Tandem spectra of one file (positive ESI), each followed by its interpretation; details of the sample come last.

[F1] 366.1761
366.1794(59.23) = precursor
348.1668(81.30) = C16H22N5O4+ (H2O lost)
348.1140(16.19)
330.1540(60.16) = C16H20N5O3+ (2 H2O lost)
320.1684(18.12)
302.1604(100.00) = C15H20N5O2+ (CH2O2 + H2O lost)
284.1503(22.56)
251.1415(13.18)
249.0978(68.12) = C11H13N4O3+ (C5H11NO2 lost)
240.1221(28.03) = C12H18NO4+ (C4H6N4O lost)
223.1546(19.40)
221.1025(72.71) = C10H13N4O2+ (C6H11NO3 lost)
212.1261(20.01) = C9H16N4O2+•
204.0819(13.95)
194.1127(16.58) = C6H16N3O4+ (C10H8N2O lost)
184.0613(13.20)
178.1303(23.17) = C5H16N5O2+ (C11H8O3 lost)
176.0791(52.39)
138.0539(18.65)
120.0792(13.07)
110.0698(57.86)
86.0961(12.72) = C5H12N+
Assignment: Ion C16H24N5O5+, likely [M+H]+ of C16H23N5O5; structure open. Estimated probability 0.79. RT 2.0 min.

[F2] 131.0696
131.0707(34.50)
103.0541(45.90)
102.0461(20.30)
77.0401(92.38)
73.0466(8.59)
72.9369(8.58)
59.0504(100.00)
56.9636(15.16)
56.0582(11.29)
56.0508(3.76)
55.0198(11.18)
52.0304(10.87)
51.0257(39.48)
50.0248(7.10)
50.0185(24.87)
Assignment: Ion formula probably C6H11O3+. RT 2.1 min.

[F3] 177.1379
177.1379(100.00) = precursor
162.1138(28.27)
161.1075(39.79) = C10H13N2+ (CH4 lost)
159.0936(6.95)
149.1069(20.00) = C9H13N2+ (C2H4 lost)
148.0979(4.97)
147.0914(34.55) = C9H11N2+ (C2H6 lost)
146.0837(6.68)
145.0791(5.35)
135.0918(7.68) = C8H11N2+ (C3H6 lost)
134.0844(4.52) = C8H10N2+•
133.0750(3.63) = C8H9N2+ (C3H8 lost)
132.0717(4.43)
131.0620(3.85)
121.0749(2.86) = C7H9N2+ (C4H8 lost)
93.0591(2.04)
81.0344(2.00)
80.0499(2.75) = C5H6N+ (C6H11N lost)
79.0556(3.03)
78.0344(1.91) = C5H4N+ (C6H13N lost)
77.0407(2.76)
53.0415(2.45)
Assignment: Ion C11H17N2+, likely [M+H]+ of C11H16N2; structure open. Estimated probability 0.84. RT 2.1 min.

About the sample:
Source given for the study: vinegar
Instrument: Agilent 5977B,  TripleTOF5600
Material: commercial vinegar
Study: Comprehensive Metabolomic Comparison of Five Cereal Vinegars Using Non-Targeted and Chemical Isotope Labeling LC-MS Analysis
